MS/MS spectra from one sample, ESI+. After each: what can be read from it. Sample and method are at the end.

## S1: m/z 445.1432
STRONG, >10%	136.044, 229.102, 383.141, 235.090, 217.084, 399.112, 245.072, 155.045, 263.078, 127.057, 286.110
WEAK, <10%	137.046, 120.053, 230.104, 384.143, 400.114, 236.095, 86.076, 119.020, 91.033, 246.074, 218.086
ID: Candidate ion formulas, none certain: C22H25N2O6S+, score 0.23. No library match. Eluted at 2.8 min.

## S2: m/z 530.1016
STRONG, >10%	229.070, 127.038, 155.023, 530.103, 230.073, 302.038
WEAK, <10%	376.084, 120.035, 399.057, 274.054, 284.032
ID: Candidate ion formulas, none certain: C27H20N3O7S+, score 0.10. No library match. Eluted at 2.7 min.

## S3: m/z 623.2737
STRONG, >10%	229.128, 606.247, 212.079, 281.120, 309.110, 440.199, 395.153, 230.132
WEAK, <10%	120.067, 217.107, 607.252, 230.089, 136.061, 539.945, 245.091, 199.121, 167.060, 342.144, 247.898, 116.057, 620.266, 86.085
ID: Mass differences fit NH3 to 606.247. Candidate ion formulas, none certain: C25H43N4O14+, score 0.21. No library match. Eluted at 2.9 min.

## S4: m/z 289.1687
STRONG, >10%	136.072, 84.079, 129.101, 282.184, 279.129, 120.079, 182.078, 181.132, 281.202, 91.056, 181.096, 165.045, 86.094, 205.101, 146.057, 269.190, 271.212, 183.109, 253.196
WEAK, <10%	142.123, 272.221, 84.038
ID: Fragments with one fitting formula: 84.079 C5H10N+. Often a marker: 84.079 (lysine or pipecolate immonium); isomers are possible. No confident formula. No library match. Eluted at 1.7 min.

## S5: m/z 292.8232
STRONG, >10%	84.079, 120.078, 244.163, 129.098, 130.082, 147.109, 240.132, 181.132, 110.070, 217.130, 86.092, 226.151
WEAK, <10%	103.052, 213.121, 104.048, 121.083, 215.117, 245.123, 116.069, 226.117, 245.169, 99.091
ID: No confident formula. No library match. Eluted at 2.3 min.

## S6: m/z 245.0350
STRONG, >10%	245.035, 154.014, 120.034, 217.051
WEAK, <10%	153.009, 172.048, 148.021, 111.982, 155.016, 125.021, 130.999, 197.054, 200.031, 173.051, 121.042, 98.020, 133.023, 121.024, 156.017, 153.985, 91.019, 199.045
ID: Reads as calcium adduct ion (CaC9H12NO3Na+). Estimated probability 0.64. Eluted at 2.6 min.

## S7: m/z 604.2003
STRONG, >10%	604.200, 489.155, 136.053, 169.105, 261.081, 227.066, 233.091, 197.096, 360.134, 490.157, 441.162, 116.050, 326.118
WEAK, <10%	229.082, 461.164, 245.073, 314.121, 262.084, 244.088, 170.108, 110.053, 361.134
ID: Fragments with one fitting formula: 116.050 C8H6N+. Candidate ion formulas, none certain: C27H35NNaO13+, score 0.14. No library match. Eluted at 2.4 min.

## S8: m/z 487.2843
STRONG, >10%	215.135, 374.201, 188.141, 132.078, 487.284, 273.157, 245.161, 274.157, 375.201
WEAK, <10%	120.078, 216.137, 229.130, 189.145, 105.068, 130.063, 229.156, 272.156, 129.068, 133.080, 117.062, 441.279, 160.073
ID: Candidate ion formulas, none certain: C24H43N2O6S+, score 0.25. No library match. Eluted at 2.9 min.

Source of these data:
Instrument: maXis 4G
Study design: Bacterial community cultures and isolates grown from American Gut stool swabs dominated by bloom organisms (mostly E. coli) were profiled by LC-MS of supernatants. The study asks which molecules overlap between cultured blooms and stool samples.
Run type: blank
Study: AMG Bloom Attack
Tags: bacteria, cultures, bloom
